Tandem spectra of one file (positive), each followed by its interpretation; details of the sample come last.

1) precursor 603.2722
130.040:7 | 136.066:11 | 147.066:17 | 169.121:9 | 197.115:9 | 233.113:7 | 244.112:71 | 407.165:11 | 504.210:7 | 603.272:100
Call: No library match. Tentative formulas, best first: C31H43N2O8S+ 0.09. Observed at 2.2 min.

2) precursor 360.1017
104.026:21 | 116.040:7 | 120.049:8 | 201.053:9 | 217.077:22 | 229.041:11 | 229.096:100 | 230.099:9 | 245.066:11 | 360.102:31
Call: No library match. Tentative formulas, best first: C17H18N3O4S+ 0.78. Top candidate: [M+H]+ of C17H17N3O4S. Assuming C17H18N3O4S+: main product ions: 229.096 C13H13N2O2+, 201.053 C12H9O3+, 120.049 C4H10NOS+. Observed at 2.4 min.

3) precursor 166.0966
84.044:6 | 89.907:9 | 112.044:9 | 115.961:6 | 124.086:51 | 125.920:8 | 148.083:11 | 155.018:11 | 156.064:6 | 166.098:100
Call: Tentative composition C8H12N3O+. A better scan would help confirm this. Observed at 12.1 min.

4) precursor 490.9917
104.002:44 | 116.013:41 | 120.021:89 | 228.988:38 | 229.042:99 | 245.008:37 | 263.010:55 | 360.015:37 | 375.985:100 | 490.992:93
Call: Likely calcium adduct ion: CaC14H12N4O12Na+. Observed at 2.6 min.

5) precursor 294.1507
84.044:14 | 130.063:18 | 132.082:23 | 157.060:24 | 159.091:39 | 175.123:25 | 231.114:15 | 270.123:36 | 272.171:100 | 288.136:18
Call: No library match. No formula scored well. Observed at 2.0 min.

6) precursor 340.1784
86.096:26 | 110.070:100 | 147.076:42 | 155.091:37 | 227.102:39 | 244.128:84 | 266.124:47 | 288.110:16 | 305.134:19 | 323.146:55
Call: Tentative composition C18H22N5O2+. A better scan would help confirm this. Some main peaks are unassigned, so the spectrum may be mixed. Observed at 0.7 min.

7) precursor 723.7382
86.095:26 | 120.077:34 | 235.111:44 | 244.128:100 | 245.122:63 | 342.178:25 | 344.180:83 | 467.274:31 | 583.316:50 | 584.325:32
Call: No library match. No formula scored well. Fragments with one fitting formula: 86.095 C5H12N+. Commonly read as 86.095 (leucine or isoleucine immonium), though other structures fit. Observed at 3.2 min.

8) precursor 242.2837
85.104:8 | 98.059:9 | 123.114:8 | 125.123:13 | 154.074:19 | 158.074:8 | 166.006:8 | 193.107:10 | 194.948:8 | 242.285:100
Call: Tentative composition C16H36N+. A better scan would help confirm this. Observed at 4.7 min.

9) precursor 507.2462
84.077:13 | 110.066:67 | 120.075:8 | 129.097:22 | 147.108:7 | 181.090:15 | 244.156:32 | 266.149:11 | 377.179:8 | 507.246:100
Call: Tentative composition C22H36N4NaO8+. This ion alone may not settle the call. Observed at 2.2 min.

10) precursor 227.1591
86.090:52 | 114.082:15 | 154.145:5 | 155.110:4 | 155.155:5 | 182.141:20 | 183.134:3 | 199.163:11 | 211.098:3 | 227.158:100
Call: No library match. No formula scored well. Mass differences fit CO to 199.163. Fragments with one fitting formula: 155.155 C9H19N2+. Observed at 2.8 min.

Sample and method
Species named by the depositors: Escherichia coli
Instrument: maXis 4G
Material: culture supernatant
Medium: tryptic soy broth
Extract: solid-phase extraction, methanol eluate
Data set: AMG Bloom Attack
Repository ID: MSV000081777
